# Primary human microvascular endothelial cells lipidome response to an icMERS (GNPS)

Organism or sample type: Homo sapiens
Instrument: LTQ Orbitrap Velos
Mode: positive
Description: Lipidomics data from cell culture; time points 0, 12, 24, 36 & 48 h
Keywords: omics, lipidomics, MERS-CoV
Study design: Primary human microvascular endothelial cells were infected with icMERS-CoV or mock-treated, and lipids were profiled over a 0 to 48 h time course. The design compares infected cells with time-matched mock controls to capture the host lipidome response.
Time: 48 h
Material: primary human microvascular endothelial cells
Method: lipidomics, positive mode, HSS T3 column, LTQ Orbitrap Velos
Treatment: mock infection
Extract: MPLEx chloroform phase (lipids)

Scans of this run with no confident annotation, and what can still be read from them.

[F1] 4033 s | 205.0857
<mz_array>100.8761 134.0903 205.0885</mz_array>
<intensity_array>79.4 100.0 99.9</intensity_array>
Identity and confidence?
Tentative composition C12H13O3+. This scan alone may not settle the call.

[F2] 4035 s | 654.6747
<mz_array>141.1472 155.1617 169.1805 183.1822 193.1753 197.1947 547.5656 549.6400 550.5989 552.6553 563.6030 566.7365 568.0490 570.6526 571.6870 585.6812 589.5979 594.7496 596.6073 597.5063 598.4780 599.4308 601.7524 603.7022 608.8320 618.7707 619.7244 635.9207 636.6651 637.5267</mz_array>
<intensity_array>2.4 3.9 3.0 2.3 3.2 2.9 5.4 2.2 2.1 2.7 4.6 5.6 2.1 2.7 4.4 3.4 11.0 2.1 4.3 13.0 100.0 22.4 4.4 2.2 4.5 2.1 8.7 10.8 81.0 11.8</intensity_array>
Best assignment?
Tentative composition C42H88NO3+.

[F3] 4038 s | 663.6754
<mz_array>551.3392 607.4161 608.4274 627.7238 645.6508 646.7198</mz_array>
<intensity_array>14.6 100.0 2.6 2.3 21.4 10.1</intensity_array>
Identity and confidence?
Tentative composition C43H87N2O2+. Another ion of the same compound would help confirm this. Some main peaks are unassigned, so the spectrum may be mixed.
